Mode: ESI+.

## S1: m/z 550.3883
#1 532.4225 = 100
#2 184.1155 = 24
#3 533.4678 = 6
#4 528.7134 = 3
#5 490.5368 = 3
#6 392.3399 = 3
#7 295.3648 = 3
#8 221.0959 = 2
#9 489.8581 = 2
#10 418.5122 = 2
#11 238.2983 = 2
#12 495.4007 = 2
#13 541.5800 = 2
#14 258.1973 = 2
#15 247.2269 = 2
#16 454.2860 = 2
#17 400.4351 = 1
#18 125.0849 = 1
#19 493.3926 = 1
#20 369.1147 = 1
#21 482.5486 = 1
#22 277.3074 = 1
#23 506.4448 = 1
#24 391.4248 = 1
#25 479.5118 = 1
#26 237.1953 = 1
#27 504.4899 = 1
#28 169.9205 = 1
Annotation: Tentative composition C28H57NO7P+. Some main peaks are unassigned, so the spectrum may be mixed. Retention 9.6 min.

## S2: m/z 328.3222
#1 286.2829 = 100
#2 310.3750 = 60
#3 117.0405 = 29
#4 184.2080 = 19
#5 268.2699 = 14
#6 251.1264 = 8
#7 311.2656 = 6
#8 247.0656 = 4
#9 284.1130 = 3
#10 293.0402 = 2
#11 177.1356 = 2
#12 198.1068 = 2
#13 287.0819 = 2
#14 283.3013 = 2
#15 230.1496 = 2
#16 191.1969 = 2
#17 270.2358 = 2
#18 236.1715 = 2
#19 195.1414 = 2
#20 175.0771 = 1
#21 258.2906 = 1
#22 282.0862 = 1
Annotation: Composition C20H42NO2+; not identified further. Some main peaks are unassigned, so the spectrum may be mixed. Retention 9.6 min.

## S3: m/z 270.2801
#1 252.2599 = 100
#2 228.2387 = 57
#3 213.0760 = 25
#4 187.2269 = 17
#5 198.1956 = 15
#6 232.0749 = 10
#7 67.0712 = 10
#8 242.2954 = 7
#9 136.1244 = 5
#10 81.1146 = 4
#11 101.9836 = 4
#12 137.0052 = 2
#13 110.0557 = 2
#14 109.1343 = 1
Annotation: Tentative composition C17H36NO+. A better scan would help confirm this. Some main peaks are unassigned, so the spectrum may be mixed. Retention 9.8 min.

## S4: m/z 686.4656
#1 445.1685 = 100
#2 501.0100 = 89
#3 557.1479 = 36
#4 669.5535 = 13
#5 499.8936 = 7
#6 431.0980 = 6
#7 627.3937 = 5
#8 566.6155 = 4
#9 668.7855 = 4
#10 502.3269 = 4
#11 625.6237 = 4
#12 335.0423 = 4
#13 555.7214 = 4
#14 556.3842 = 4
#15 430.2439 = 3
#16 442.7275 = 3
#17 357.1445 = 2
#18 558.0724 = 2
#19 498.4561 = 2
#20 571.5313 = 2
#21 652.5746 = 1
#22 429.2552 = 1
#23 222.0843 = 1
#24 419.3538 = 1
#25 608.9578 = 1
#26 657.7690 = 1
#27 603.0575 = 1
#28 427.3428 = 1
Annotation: Composition C40H64NO8+; not identified further. A better scan would help confirm this. Some main peaks are unassigned, so the spectrum may be mixed. Retention 9.7 min.

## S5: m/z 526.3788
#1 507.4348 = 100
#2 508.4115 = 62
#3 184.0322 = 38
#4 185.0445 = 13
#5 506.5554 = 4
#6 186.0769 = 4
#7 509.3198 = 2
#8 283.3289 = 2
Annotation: Tentative composition C26H55NO7P+. What was isolated is the M+2 isotope of that ion. Retention 9.3 min.

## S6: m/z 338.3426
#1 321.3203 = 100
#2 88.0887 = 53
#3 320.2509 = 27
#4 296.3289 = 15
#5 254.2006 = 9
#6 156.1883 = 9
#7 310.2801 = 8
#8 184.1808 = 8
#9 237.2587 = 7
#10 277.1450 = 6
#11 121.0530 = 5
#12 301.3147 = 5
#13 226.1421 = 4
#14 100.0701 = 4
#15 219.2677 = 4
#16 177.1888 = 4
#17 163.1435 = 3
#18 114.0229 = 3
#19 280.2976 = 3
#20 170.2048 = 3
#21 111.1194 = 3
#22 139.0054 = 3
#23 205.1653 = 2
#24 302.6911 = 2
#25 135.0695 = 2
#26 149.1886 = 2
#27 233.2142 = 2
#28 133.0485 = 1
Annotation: Tentative composition C22H44NO+. A better scan would help confirm this. Retention 9.7 min.

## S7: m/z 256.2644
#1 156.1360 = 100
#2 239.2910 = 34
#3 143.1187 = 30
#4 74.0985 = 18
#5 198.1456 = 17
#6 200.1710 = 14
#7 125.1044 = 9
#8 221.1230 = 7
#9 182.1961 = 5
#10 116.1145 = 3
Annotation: Tentative composition C16H34NO+. A better scan would help confirm this. Some main peaks are unassigned, so the spectrum may be mixed. Retention 9.4 min.

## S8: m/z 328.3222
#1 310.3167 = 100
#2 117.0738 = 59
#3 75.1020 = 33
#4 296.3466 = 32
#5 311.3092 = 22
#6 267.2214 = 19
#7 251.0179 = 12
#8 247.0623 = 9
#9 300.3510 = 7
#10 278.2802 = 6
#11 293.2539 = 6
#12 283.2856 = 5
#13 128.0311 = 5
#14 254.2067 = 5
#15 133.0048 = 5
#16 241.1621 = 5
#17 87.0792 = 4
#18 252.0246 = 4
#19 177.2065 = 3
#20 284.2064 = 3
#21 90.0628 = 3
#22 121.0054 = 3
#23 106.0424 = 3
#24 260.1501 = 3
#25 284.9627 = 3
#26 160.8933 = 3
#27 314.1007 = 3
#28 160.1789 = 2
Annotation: Tentative composition C20H42NO2+. Some main peaks are unassigned, so the spectrum may be mixed. Retention 9.3 min.

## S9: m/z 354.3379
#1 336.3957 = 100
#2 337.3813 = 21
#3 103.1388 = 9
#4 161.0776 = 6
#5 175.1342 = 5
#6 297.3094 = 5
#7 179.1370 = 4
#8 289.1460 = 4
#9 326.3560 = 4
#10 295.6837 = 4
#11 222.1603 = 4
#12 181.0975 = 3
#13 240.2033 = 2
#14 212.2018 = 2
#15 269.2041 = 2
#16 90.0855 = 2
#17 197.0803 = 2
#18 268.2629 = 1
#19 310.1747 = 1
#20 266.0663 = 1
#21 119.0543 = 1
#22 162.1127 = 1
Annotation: Tentative composition C22H44NO2+. A better scan would help confirm this. Some main peaks are unassigned, so the spectrum may be mixed. Retention 9.8 min.

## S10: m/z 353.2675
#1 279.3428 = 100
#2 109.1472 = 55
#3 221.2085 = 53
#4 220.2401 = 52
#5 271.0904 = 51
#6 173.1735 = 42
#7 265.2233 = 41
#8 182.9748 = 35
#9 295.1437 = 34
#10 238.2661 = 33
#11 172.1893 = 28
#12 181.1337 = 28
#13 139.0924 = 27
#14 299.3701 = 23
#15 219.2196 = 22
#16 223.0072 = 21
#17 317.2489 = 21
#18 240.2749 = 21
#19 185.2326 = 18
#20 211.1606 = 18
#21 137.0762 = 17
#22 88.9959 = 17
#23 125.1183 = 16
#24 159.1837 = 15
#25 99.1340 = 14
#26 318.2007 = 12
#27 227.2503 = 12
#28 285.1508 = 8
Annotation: Tentative composition C19H38NaO4+. This ion alone may not settle the call. Some main peaks are unassigned, so the spectrum may be mixed. Retention 9.8 min.

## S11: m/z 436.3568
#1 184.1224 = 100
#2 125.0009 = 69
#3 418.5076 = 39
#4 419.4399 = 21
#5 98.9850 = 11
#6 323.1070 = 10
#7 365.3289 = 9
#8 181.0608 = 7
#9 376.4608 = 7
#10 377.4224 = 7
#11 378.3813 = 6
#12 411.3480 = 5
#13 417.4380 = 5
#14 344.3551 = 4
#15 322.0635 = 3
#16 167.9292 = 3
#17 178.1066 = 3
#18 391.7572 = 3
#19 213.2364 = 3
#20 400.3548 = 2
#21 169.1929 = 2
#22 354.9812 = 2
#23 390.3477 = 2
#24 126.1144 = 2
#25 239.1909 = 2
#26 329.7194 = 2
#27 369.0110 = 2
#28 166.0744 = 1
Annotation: Fragment formulas: 125.0009 C2H6O4P+, 98.9850 H4O4P+. Tentative composition C23H51NO4P+. Some main peaks are unassigned, so the spectrum may be mixed. Retention 9.4 min.

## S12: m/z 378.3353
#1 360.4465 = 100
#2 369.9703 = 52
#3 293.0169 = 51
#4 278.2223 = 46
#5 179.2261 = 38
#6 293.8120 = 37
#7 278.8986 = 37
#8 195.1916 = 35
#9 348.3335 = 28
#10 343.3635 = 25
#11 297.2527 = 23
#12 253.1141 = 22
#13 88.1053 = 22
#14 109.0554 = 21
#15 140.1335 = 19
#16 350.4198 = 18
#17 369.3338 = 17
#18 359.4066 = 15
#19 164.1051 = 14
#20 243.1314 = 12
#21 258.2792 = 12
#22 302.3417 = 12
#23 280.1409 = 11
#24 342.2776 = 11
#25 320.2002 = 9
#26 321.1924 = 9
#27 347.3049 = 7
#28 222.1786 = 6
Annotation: Tentative composition C22H45NNaO2+. This ion alone may not settle the call. Some main peaks are unassigned, so the spectrum may be mixed. Retention 9.8 min.

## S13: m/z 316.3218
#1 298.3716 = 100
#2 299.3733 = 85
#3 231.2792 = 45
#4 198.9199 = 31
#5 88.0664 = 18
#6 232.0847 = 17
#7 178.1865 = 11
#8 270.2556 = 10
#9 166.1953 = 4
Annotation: Tentative composition C19H42NO2+. Some main peaks are unassigned, so the spectrum may be mixed. Retention 9.7 min.

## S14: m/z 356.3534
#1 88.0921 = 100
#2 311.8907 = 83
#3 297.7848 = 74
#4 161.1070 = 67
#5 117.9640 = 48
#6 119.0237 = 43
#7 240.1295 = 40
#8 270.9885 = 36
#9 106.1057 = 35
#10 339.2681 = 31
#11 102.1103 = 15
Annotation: Tentative composition C22H46NO2+. Some main peaks are unassigned, so the spectrum may be mixed. Retention 9.8 min.

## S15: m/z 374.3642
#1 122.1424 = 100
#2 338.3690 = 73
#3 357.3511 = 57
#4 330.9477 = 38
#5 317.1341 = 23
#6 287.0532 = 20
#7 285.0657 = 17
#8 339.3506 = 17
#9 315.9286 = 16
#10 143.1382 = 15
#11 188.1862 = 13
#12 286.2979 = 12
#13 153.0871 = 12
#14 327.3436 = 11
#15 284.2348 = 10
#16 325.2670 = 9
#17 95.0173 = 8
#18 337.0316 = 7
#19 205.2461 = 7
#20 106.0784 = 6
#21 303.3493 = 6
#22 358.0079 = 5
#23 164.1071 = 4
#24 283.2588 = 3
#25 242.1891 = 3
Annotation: Tentative composition C22H48NO3+. This ion alone may not settle the call. Some main peaks are unassigned, so the spectrum may be mixed. Retention 9.4 min.

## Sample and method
Organism: Homo sapiens
Acquired on: LTQ Orbitrap Velos
Study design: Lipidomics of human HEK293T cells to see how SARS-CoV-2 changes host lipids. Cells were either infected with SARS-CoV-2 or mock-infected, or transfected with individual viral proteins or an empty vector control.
Strain: HEK293T
Time: 48 h
Material: cells
Treatment: viral protein orf7b plasmid
Project: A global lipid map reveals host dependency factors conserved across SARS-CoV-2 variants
